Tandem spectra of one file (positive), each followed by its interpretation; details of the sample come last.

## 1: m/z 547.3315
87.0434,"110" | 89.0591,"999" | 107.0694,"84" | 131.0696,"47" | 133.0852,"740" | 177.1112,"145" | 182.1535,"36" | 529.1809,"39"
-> Likely dodecaethylene glycol, OCCOCCOCCOCCOCCOCCOCCOCCOCCOCCOCCOCCO (C24H50O13, [M+H]+). Likely class: Organooxygen compounds. Confidence 0.83. tR 250 s.
Possible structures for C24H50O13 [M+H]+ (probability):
- dodecaethylene glycol, OCCOCCOCCOCCOCCOCCOCCOCCOCCOCCOCCOCCO 83%
- other 17%
Fragment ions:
- 177.1112 = C8H17O4+
- 133.0852 = C6H13O3+
- 131.0696 = C6H11O3+
- 107.0694 = C4H11O3+
- 89.0591 = C4H9O2+
- 87.0434 = C4H7O2+

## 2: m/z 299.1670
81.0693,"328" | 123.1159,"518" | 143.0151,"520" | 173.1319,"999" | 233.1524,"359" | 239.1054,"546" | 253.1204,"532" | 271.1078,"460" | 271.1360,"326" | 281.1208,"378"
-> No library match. No formula scored well. Neutral losses: C2H4 to 271.1360. By mass alone: 123.1159 C9H15+, 81.0693 C6H9+. tR 250 s.

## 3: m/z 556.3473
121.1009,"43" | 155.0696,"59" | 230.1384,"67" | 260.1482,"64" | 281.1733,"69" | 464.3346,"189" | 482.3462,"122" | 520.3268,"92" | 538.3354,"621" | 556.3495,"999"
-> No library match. No formula scored well. Neutral losses: H2O to 538.3354, C2H2O3 to 482.3462. By mass alone: 155.0696 C8H11O3+, 121.1009 C9H13+. tR 254 s.

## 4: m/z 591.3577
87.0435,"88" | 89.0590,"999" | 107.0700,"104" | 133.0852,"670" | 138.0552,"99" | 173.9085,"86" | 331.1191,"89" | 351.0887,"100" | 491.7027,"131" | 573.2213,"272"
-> Likely HO-PEG13-OH, OCCOCCOCCOCCOCCOCCOCCOCCOCCOCCOCCOCCOCCO (C26H54O14, [M+H]+). Confidence 0.77. tR 259 s.
Possible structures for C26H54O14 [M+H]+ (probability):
- HO-PEG13-OH, OCCOCCOCCOCCOCCOCCOCCOCCOCCOCCOCCOCCOCCO 77%
- other 23%
Fragment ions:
- 133.0852 = C6H13O3+
- 107.0700 = C4H11O3+
- 89.0590 = C4H9O2+
- 87.0435 = C4H7O2+

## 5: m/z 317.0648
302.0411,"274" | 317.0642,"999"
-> The ion is C16H13O7+. This scan alone may not settle the call. Confidence 0.98. tR 260 s.
Fragment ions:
- 317.0642 = precursor
- 302.0411 = C15H10O7+•

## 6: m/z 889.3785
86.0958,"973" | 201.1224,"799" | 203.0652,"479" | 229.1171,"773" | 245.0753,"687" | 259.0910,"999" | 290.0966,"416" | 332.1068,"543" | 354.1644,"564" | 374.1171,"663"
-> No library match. No formula scored well. By mass alone: 86.0958 C5H12N+. Often a marker: 86.0958 (leucine or isoleucine immonium); isomers are possible. tR 260 s.

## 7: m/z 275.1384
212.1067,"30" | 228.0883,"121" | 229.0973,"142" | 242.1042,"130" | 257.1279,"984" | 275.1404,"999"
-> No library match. Ranked ion formulas (unconfirmed): C15H19N2O3+ (score 0.96, explains 55%). If right, neutral C15H18N2O3, [M+H]+. Neutral losses: H2O to 257.1279. tR 262 s.

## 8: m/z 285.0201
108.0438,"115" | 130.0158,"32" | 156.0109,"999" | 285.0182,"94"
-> Likely Sulfachloropyridazine, Nc1ccc(S(=O)(=O)Nc2ccc(Cl)nn2)cc1 (C10H9ClN4O2S, [M+H]+). Likely class: Benzene and substituted derivatives. Confidence 0.89. tR 264 s.
Possible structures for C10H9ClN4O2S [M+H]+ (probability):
- Sulfachloropyridazine, Nc1ccc(S(=O)(=O)Nc2ccc(Cl)nn2)cc1 89%
- Sulfaclozine, Nc1ccc(S(=O)(=O)Nc2cncc(Cl)n2)cc1 4%
- other 7%
Fragment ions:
- 285.0182 = precursor
- 156.0109 = C6H6NO2S+
- 108.0438 = C6H6NO+

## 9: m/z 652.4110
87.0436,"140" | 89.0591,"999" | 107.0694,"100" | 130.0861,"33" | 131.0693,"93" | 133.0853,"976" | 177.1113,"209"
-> Likely HO-PEG14-OH, OCCOCCOCCOCCOCCOCCOCCOCCOCCOCCOCCOCCOCCOCCO (C28H58O15, [M+NH4]+). Confidence 0.84. tR 265 s.
Possible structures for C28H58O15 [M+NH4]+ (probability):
- HO-PEG14-OH, OCCOCCOCCOCCOCCOCCOCCOCCOCCOCCOCCOCCOCCOCCO 84%
- other 16%
Fragment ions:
- 177.1113 = C8H17O4+
- 133.0853 = C6H13O3+
- 131.0693 = C6H11O3+
- 107.0694 = C4H11O3+
- 89.0591 = C4H9O2+
- 87.0436 = C4H7O2+

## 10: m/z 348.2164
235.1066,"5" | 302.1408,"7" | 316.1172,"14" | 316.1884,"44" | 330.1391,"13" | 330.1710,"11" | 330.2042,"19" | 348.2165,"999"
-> Best ion formula, uncertain: C20H30NO4+. Confidence 0.69. tR 269 s.
Fragment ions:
- 348.2165 = precursor
- 330.2042 = C20H28NO3+ (loss of H2O)
- 316.1884 = C19H26NO3+ (loss of CH4O)

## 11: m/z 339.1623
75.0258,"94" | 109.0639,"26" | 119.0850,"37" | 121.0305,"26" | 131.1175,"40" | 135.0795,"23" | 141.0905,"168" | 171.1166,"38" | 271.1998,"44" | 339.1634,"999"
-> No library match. No formula scored well. By mass alone: 141.0905 C8H13O2+, 135.0795 C9H11O+, 131.1175 C6H15N2O+, 119.0850 C9H11+, 109.0639 C7H9O+. tR 270 s.

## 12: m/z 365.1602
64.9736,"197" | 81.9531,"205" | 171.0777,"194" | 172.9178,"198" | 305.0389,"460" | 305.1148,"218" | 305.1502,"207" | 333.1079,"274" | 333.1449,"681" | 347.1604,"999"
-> Best ion formula, uncertain: C19H25O7+. This scan alone may not settle the call. tR 273 s.

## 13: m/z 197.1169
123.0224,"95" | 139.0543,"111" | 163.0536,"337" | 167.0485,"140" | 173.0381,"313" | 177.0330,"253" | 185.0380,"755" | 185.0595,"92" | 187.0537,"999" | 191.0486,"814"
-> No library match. No formula scored well. tR 275 s.

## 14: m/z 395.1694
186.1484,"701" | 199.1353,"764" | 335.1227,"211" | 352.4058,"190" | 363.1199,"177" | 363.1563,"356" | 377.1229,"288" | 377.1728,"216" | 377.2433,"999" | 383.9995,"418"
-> Best ion formula, uncertain: C20H27O8+. Another ion of the same compound would help confirm this. tR 283 s.

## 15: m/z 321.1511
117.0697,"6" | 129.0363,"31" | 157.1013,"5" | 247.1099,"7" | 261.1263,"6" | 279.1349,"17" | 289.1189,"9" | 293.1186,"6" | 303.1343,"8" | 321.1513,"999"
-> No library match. No formula scored well. Neutral losses: C2H4 to 293.1186. By mass alone: 117.0697 C9H9+. tR 288 s.

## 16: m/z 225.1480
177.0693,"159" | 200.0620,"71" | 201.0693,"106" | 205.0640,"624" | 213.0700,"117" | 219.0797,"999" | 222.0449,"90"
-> Best ion formula, uncertain: C13H21O3+. The call may need more than this one scan. tR 292 s.

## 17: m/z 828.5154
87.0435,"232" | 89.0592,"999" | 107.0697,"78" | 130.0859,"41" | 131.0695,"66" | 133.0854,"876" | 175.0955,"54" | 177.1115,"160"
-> [M+NH4]+ of C36H74O19; best candidate, uncertain: OCCOCCOCCOCCOCCOCCOCCOCCOCCOCCOCCOCCOCCOCCOCCOCCOCCOCCO. Confidence 0.69. tR 292 s.
Possible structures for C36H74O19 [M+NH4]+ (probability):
- OCCOCCOCCOCCOCCOCCOCCOCCOCCOCCOCCOCCOCCOCCOCCOCCOCCOCCO 69%
- other 31%
Fragment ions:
- 177.1115 = C8H17O4+
- 175.0955 = C8H15O4+
- 133.0854 = C6H13O3+
- 131.0695 = C6H11O3+
- 107.0697 = C4H11O3+
- 89.0592 = C4H9O2+
- 87.0435 = C4H7O2+

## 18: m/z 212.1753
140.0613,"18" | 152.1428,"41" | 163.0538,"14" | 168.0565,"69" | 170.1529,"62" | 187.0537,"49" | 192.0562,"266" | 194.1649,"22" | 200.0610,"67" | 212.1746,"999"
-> Best ion formula, uncertain: C11H22N3O+. The call may need more than this one scan. tR 293 s.

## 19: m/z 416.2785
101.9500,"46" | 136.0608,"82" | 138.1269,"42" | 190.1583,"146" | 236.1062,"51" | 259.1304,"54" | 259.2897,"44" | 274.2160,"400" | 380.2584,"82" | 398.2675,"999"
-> Likely formula C25H37NO4 ([M+H]+, ion C25H38NO4+). Confidence 0.87. tR 294 s.
Possible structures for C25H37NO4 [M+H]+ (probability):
- Cytochrysin B, CC1=CC2C=C(C)C(C)C3C(CC(C)C)NC(=O)C23OC(=O)C=CC(O)CC(C)C1 7%
- Phomacin C, CC1=CC2C=C(C)C(C)C3C(CC(C)C)NC(=O)C23C(=O)C=CC(O)CC(CO)C1 5%
- other 88%
Fragment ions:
- 398.2675 = C25H36NO3+ (loss of H2O)
- 274.2160 = C18H28NO+
- 190.1583 = C13H20N+
- 138.1269 = C9H16N+
- 136.0608 = C4H10NO4+

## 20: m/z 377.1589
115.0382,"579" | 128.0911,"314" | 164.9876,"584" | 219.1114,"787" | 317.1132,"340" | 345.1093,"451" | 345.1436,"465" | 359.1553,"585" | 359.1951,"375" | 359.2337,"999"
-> Best ion formula, uncertain: C20H25O7+. The call may need more than this one scan. tR 294 s.

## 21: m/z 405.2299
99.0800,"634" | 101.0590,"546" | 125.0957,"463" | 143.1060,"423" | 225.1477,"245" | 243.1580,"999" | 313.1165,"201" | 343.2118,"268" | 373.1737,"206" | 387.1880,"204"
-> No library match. Ranked ion formulas (unconfirmed): C20H37O6S+ (score 0.56, explains 51%). If right, neutral C20H36O6S, [M+H]+. Under C20H37O6S+: assigned ions: 243.1580 C13H23O4+, 225.1477 C13H21O3+, 143.1060 C8H15O2+, 125.0957 C8H13O+, 101.0590 C5H9O2+, 99.0800 C6H11O+. tR 297 s.

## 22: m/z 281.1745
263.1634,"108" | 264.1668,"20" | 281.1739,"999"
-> Likely formula C16H24O4 ([M+H]+, ion C16H25O4+). This scan alone may not settle the call. Confidence 0.74. tR 301 s.
Fragment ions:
- 281.1739 = precursor
- 263.1634 = C16H23O3+ (loss of H2O)

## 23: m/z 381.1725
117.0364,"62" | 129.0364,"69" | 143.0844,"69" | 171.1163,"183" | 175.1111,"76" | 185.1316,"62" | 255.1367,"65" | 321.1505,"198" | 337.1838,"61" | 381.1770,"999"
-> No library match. Ranked ion formulas (unconfirmed): C20H29O5S+ (score 0.77, explains 87%). Under C20H29O5S+: peaks explained: 321.1505 C18H25O3S+, 255.1367 C17H19O2+, 185.1316 C14H17+, 175.1111 C12H15O+, 171.1163 C13H15+, 143.0844 C11H11+, 129.0364 C6H9OS+, 117.0364 C5H9OS+. Neutral losses: C2H4O2 to 321.1505. tR 302 s.

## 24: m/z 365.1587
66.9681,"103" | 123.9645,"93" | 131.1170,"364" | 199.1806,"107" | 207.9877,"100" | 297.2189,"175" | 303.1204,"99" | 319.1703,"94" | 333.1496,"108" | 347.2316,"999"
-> Best ion formula, uncertain: C19H25O7+. This scan alone may not settle the call. tR 303 s.

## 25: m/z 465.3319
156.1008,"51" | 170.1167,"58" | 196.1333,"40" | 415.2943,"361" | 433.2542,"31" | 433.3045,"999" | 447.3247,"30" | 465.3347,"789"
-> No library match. Ranked ion formulas (unconfirmed): C26H45N2O5+ (score 0.90, explains 54%). If right, neutral C26H44N2O5, [M+H]+. Under C26H45N2O5+: fragment formulas: 433.3045 C25H41N2O4+, 415.2943 C25H39N2O3+, 170.1167 C9H16NO2+, 156.1008 C8H14NO2+. Neutral losses: CH4O to 433.3045. tR 304 s.

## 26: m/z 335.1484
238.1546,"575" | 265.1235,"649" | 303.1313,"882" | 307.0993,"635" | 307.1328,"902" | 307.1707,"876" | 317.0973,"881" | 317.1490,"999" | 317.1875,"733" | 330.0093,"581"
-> Best ion formula, uncertain: C18H23O6+. This scan alone may not settle the call. tR 309 s.

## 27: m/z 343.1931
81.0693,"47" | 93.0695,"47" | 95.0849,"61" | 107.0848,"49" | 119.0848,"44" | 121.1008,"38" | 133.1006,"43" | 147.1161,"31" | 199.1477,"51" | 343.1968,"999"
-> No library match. Ranked ion formulas (unconfirmed): C18H31O4S+ (score 0.57, explains 88%); C21H28ClN2+ (score 0.16, explains 84%). Under C18H31O4S+: assigned ions: 199.1477 C15H19+, 147.1161 C11H15+, 133.1006 C10H13+, 121.1008 C9H13+, 119.0848 C9H11+, 107.0848 C8H11+, 95.0849 C7H11+, 93.0695 C7H9+, 81.0693 C6H9+. tR 318 s.

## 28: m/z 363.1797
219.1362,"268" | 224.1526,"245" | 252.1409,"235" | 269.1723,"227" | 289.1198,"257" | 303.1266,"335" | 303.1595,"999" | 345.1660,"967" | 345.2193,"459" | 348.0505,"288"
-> Best ion formula, uncertain: C20H27O6+. tR 321 s.

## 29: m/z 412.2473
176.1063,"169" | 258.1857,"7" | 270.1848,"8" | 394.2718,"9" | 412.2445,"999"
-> Best ion formula, uncertain: C25H34NO4+. Likely class: Prenol lipids. Confidence 0.78. tR 323 s.
Fragment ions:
- 412.2445 = precursor
- 270.1848 = C18H24NO+
- 176.1063 = C11H14NO+

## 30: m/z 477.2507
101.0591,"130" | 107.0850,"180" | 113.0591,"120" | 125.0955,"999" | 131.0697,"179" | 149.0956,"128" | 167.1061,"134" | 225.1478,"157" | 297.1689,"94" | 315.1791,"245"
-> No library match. Ranked ion formulas (unconfirmed): C23H41O8S+ (score 0.24, explains 92%). By mass alone: 167.1061 C10H15O2+, 149.0956 C10H13O+, 131.0697 C6H11O3+, 125.0955 C8H13O+, 113.0591 C6H9O2+, 107.0850 C8H11+, 101.0591 C5H9O2+. tR 326 s.

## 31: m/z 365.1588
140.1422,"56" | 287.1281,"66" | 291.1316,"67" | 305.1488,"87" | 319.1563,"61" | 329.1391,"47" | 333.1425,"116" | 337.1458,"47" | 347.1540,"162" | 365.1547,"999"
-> Likely formula C19H24O7 ([M+H]+, ion C19H25O7+). tR 327 s.

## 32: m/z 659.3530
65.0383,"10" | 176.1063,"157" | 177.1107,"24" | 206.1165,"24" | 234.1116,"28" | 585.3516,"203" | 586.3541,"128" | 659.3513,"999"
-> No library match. No formula scored well. Neutral losses: C2H2O3 to 585.3516. By mass alone: 65.0383 C5H5+. tR 328 s.

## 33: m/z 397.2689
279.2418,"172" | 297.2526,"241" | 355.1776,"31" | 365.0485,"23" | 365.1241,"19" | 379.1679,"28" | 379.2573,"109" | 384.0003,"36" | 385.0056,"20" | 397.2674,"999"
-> Best ion formula, uncertain: C21H37N2O5+. This scan alone may not settle the call. Confidence 0.74. tR 330 s.
Fragment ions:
- 397.2674 = precursor
- 379.2573 = C21H35N2O4+ (loss of H2O)
- 297.2526 = C17H33N2O2+
- 279.2418 = C17H31N2O+

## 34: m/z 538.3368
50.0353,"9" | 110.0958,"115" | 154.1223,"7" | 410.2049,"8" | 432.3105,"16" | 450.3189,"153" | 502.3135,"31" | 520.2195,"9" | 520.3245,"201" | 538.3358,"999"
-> [M+H]+ of C29H47NO8; best candidate, uncertain: Sabadine, CC(=O)OC1CCC2(C)C(CCC3C2CC2(O)C4CN5CC(C)CCC5C(C)(O)C4(O)C(O)CC32O)C1O. Likely class: Steroids and steroid derivatives. Confidence 0.50. tR 333 s.
Possible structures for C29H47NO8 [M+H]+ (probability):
- Sabadine, CC(=O)OC1CCC2(C)C(CCC3C2CC2(O)C4CN5CC(C)CCC5C(C)(O)C4(O)C(O)CC32O)C1O 50%
- other 50%
Fragment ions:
- 538.3358 = precursor
- 520.3245 = C29H46NO7+ (loss of H2O)
- 502.3135 = C29H44NO6+ (loss of 2 H2O)
- 450.3189 = C26H44NO5+ (loss of C3H4O3)
- 110.0958 = C7H12N+

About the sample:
Source given for the study: environmental samples
MS platform: LTQ Orbitrap Elite
Preparation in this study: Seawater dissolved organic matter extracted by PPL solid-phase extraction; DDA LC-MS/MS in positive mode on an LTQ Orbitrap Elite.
This injection: material: seawater dissolved organic matter; extract: PPL solid-phase extraction; method: positive mode DDA LC-MS/MS, LTQ Orbitrap Elite; setting: coastal pier, diel sampling
Dataset: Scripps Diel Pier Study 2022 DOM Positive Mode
